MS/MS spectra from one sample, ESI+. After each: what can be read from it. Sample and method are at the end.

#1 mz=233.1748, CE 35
224.2024 8
174.0675 6
144.9052 7
59.0493 28 C3H7O+ loss of C9H18O3
57.0339 100 C3H5O+ loss of C9H20O3
51.9686 6
Best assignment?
Best ion formula, uncertain: C12H25O4+. Confidence 0.89. Observed at 2.8 min.
Possible structures (probability): Tetrapropylene glycol, CC(O)COC(C)COC(C)COC(C)CO as [M+H-H2O]+: 0.05 | CC=COC(C)COCC(C)OCC(C)O as [M+H]+ (in silico): 0.03 | 3-[3-(3-prop-2-enoxypropoxy)propoxy]propan-1-ol, C=CCOCCCOCCCOCCCO as [M+H]+: 0.03 | none of these: 0.89

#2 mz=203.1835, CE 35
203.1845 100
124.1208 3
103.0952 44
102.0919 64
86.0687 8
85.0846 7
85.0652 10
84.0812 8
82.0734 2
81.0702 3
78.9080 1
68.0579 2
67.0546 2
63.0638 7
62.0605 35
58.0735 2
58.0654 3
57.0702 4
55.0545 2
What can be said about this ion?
Ion formula C11H24NO2+; adduct and structure open. Class: Piperidines. The selected precursor is its M+1 isotope peak. Confidence 0.98. Observed at 2.8 min.

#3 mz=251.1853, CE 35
117.0913 7 C6H13O2+ loss of C6H14O3
102.0653 4
85.9024 4
73.1069 4
67.9484 5
66.0548 4
65.0271 5
59.0495 100 C3H7O+ loss of C9H20O4
58.0370 5
57.0337 17 C3H5O+ loss of C9H22O4
What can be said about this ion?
Tentatively Tetrapropylene glycol, CC(O)COC(C)COC(C)COC(C)CO or a related isomer (C12H26O5, [M+H]+). Class: Organooxygen compounds. Confidence 0.51. Observed at 2.9 min.
Possible structures for C12H26O5 [M+H]+ (probability): Tetrapropylene glycol, CC(O)COC(C)COC(C)COC(C)CO: 0.38 | CC(O)COCC(C)OC(C)COCC(C)O: 0.07 | 1-[2-[2-(2-hydroxypropoxy)propoxy]propoxy]propan-2-ol, CC(O)COCC(C)OCC(C)OCC(C)O: 0.06 | 3-[3-[3-(3-hydroxypropoxy)propoxy]propoxy]propan-1-ol, OCCCOCCCOCCCOCCCO: 0.04 | none of these: 0.45

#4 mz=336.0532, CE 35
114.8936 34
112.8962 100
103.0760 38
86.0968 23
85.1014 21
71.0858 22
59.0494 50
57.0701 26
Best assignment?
No formula scored well. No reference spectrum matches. The spectrum may be mixed. Observed at 2.9 min.

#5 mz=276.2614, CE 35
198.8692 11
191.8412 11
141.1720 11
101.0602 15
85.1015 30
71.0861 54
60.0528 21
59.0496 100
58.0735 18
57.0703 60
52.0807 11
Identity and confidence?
Likely formula C16H34O3 ([M+H]+, ion C16H35O3+). The selected precursor is its M+1 isotope peak. Confidence 0.89. Observed at 2.8 min.

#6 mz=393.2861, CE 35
377.2646 2
376.2609 100 C21H34N3O3+ loss of NH3
358.2509 1
354.9473 1
302.1871 8
293.1868 5 C16H25N2O3+ loss of C5H12N2
292.2029 4
275.1765 3
218.1286 1
209.1291 5 C11H17N2O2+ loss of C10H20N2O
112.8961 1
104.9129 1
88.0638 1
75.0217 1
57.0702 8 C4H9+
Best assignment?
Tentatively CC(C)(C)C(=O)Nc1cc(NC(=O)C(C)(C)C)cc(NC(=O)C(C)(C)C)c1 (C21H33N3O3, [M+NH4]+). Class: Benzene and substituted derivatives. Confidence 0.65. Observed at 2.8 min.
Possible structures for C21H33N3O3 [M+NH4]+ (probability): CC(C)(C)C(=O)Nc1cc(NC(=O)C(C)(C)C)cc(NC(=O)C(C)(C)C)c1: 0.65 | N-[3,5-bis(2-methylbutanoylamino)phenyl]-2-methylbutanamide, CCC(C)C(=O)Nc1cc(NC(=O)C(C)CC)cc(NC(=O)C(C)CC)c1: 0.05 | none of these: 0.30

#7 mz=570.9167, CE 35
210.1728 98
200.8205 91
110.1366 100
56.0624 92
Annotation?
Likely inorganic or metal-containing ion. This scan alone may not settle the call. Confidence 0.78. Observed at 2.9 min.

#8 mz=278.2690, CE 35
219.0576 6
201.0468 4
149.0240 9
121.0863 12 C5H13O3+ loss of C10H23N
105.0680 3
103.0759 67 C5H11O2+ loss of C10H25NO
85.1016 26 C6H13+ loss of C9H23NO3
81.0400 3
71.0860 30 C5H11+
59.0496 100 C3H7O+
57.0703 44 C4H9+
What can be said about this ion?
Tentatively 1-[2-(2-methoxyethoxy)ethoxy]decane, CCCCCCCCCCOCCOCCOC or a related isomer (C15H32O3, [M+NH4]+). Class: Organooxygen compounds. Confidence 0.52. Observed at 2.9 min.
Possible structures for C15H32O3 [M+NH4]+ (probability): 1-[2-(2-methoxyethoxy)ethoxy]decane, CCCCCCCCCCOCCOCCOC: 0.52 | 2-(1-decoxypropan-2-yloxy)ethanol, CCCCCCCCCCOCC(C)OCCO: 0.04 | none of these: 0.44

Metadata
Sample origin: Vibrio cholerae
Instrument: Thermo Fusion Orbitrap
Study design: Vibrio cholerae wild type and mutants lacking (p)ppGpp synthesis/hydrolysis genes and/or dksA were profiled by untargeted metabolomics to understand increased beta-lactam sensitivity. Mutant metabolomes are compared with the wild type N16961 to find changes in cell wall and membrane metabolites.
Strain: N16961 background
Method: hilic pos
Material: bacterial cells
Sample: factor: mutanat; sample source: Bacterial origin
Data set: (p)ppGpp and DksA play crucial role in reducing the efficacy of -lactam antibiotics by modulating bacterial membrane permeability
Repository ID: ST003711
